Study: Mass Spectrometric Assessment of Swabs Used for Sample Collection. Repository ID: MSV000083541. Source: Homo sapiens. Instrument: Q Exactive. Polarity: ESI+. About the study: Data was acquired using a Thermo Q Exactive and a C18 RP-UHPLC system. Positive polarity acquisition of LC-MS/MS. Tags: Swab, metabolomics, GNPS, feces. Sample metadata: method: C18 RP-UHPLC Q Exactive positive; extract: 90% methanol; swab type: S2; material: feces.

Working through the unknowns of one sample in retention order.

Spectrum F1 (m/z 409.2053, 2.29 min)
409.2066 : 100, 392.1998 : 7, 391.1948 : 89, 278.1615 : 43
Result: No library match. Ranked ion formulas (unconfirmed): C17H30N4NaO6+ (score 0.16, explains 80%). Losses from the precursor: H2O to 391.1948.

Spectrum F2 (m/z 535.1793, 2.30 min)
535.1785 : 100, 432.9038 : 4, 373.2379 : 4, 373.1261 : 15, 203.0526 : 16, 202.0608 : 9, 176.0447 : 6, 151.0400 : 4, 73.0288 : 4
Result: Ion formula probably C24H32NaO12+.
Peaks:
535.1785 C24H32NaO12+ precursor
373.1261 C18H22NaO7+
203.0526 C6H12NaO6+
202.0608 C10H11NaO3+•
176.0447 C8H9NaO3+•
151.0400 C8H7O3+
73.0288 C3H5O2+

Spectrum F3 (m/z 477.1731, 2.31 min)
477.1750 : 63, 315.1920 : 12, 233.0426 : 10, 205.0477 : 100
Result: Ion formula probably C22H30NaO10+.
Peaks:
477.1750 C22H30NaO10+ precursor
233.0426 C10H10NaO5+
205.0477 C9H10NaO4+
